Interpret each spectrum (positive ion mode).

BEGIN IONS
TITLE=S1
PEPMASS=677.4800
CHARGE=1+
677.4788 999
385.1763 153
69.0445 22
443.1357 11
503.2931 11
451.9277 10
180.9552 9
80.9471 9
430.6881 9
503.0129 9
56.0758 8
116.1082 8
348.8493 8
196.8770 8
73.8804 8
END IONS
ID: Composition C34H70NaO11+; not identified further. This ion alone may not settle the call. It comes off at 10.6 min.

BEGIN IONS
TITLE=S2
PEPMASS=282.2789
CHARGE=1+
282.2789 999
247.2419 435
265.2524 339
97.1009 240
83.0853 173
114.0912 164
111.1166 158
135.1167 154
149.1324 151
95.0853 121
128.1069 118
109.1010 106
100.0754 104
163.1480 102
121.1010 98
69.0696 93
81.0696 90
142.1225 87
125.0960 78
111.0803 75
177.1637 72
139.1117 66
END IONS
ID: A weak lead: FA 18:1 amide, C18H35NO, [M+H]+. Confidence 0.53. It comes off at 10.6 min.
Peak formulas, by exact mass: 69.0696 = C5H9+; 81.0696 = C6H9+; 83.0853 = C6H11+; 95.0853 = C7H11+; 97.1009 = C7H13+; 100.0754 = C5H10NO+; 109.1010 = C8H13+; 111.0803 = C7H11O+; 111.1166 = C8H15+; 114.0912 = C6H12NO+; 121.1010 = C9H13+; 125.0960 = C8H13O+; 128.1069 = C7H14NO+; 135.1167 = C10H15+; 139.1117 = C9H15O+; 142.1225 = C8H16NO+; 149.1324 = C11H17+; 247.2419 = C18H31+ (H2O + NH3 lost); 265.2524 = C18H33O+ (NH3 lost); 282.2789 = C18H36NO+ (precursor)

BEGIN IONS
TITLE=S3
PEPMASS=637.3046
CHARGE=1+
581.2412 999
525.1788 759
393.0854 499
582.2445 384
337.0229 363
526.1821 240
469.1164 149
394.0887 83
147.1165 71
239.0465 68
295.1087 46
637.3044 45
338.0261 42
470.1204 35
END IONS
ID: Ion formula probably C33H51O8P2+. Confidence 0.58. It comes off at 10.5 min.
Peak formulas, by exact mass: 147.1165 = C11H15+; 239.0465 = C11H12O4P+; 295.1087 = C15H20O4P+; 393.0854 = C15H23O8P2+; 469.1164 = C21H27O8P2+; 525.1788 = C25H35O8P2+; 581.2412 = C29H43O8P2+ (C4H8 lost); 637.3044 = C33H51O8P2+ (precursor)
Possible structures for C33H50O8P2 [M+H]+ (probability): CC(C)(C)c1ccc(OP2(=O)OCC3(CO2)COP(=O)(Oc2ccc(C(C)(C)C)cc2C(C)(C)C)OC3)c(C(C)(C)C)c1, p=0.47; something else, p=0.53

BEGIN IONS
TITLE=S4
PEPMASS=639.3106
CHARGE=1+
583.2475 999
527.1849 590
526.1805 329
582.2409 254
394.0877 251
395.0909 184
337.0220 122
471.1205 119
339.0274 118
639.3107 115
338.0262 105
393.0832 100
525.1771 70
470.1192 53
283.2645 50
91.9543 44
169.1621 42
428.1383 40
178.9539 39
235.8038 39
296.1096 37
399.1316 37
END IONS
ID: Ion formula probably C33H51O8P2+. What was isolated is the M+2 isotope of that ion. It comes off at 10.5 min.

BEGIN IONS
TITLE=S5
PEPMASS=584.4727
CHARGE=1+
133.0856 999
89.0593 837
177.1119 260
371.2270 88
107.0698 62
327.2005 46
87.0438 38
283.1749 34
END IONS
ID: Tentatively CCCCCCCCCCCCCCOCCOCCOCCOCCOCCOCCOCCOCCO or a related isomer (C30H62O9, [M+NH4]+). Class: Organooxygen compounds. Confidence 0.62. It comes off at 10.6 min.
Peak formulas, by exact mass: 89.0593 = C4H9O2+; 107.0698 = C4H11O3+; 133.0856 = C6H13O3+; 177.1119 = C8H17O4+; 327.2005 = C14H31O8+; 371.2270 = C16H35O9+
Possible structures for C30H62O9 [M+NH4]+ (probability): CCCCCCCCCCCCCCOCCOCCOCCOCCOCCOCCOCCOCCO, p=0.62; something else, p=0.38

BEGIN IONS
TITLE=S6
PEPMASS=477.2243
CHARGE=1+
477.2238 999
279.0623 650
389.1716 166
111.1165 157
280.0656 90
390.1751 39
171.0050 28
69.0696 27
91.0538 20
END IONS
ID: Tentatively CC(C)C(=O)OCC(C)(C)C(OC(=O)c1ccccc1C(=O)OCc1ccccc1)C(C)C or a related isomer (C27H34O6, [M+Na]+). Class: Benzene and substituted derivatives. Confidence 0.56. It comes off at 10.4 min.
Peak formulas, by exact mass: 69.0696 = C5H9+; 111.1165 = C8H15+; 279.0623 = C15H12NaO4+; 477.2238 = C27H34NaO6+ (precursor)
Possible structures for C27H34O6 [M+Na]+ (probability): CC(C)C(=O)OCC(C)(C)C(OC(=O)c1ccccc1C(=O)OCc1ccccc1)C(C)C, p=0.56; CCCC(=O)OCC(C)(C)C(OC(=O)c1ccccc1C(=O)OCc1ccccc1)C(C)C, p=0.08; CC(C)C(=O)OC(C(C)C)C(C)(C)COC(=O)c1ccccc1C(=O)OCc1ccccc1 (in silico), p=0.03; something else, p=0.33

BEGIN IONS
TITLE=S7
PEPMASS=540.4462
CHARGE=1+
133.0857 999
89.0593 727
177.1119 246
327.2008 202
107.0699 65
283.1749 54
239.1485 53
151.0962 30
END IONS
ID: Tentatively CCCCCCCCCCCCCCOCCOCCOCCOCCOCCOCCOCCO or a related isomer (C28H58O8, [M+NH4]+). Class: Organooxygen compounds. Confidence 0.59. It comes off at 10.6 min.
Peak formulas, by exact mass: 107.0699 = C4H11O3+; 239.1485 = C10H23O6+; 283.1749 = C12H27O7+; 327.2008 = C14H31O8+
Possible structures for C28H58O8 [M+NH4]+ (probability): CCCCCCCCCCCCCCOCCOCCOCCOCCOCCOCCOCCO, p=0.59; something else, p=0.41

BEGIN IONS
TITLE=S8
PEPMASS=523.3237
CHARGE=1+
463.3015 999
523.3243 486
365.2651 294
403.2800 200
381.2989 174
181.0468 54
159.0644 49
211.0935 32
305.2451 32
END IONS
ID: Likely formula C27H48O8 ([M+Na]+, ion C27H48NaO8+). Confidence 0.99. It comes off at 10.9 min.
Peak formulas, by exact mass: 159.0644 = C7H11O4+; 181.0468 = C7H10NaO4+; 403.2800 = C23H40NaO4+; 463.3015 = C25H44NaO6+ (C2H4O2 lost); 523.3243 = C27H48NaO8+ (precursor)
Possible structures for C27H48O8 [M+Na]+ (probability): 2,3-diacetyloxypropyl 12-acetyloxyoctadecanoate, CCCCCCC(CCCCCCCCCCC(=O)OCC(COC(C)=O)OC(C)=O)OC(C)=O, p=0.30; 1,3-diacetyloxypropan-2-yl 12-acetyloxyoctadecanoate, CCCCCCC(CCCCCCCCCCC(=O)OC(COC(C)=O)COC(C)=O)OC(C)=O, p=0.13; CCCCCCCC(CCCCCCCCCC(=O)OCC(COC(C)=O)OC(C)=O)OC(C)=O, p=0.10; 2,3-diacetyloxypropyl 10-acetyloxyoctadecanoate, CCCCCCCCC(CCCCCCCCC(=O)OCC(COC(C)=O)OC(C)=O)OC(C)=O, p=0.05; 2,3-diacetyloxypropyl 3-acetyloxyoctadecanoate, CCCCCCCCCCCCCCCC(CC(=O)OCC(COC(C)=O)OC(C)=O)OC(C)=O, p=0.04; something else, p=0.38

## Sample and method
Mass spectrometer: LTQ Orbitrap Elite
Study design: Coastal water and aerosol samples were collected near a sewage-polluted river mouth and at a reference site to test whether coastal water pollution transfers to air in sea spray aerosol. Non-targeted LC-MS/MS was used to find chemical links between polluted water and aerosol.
Run type: blank
Study: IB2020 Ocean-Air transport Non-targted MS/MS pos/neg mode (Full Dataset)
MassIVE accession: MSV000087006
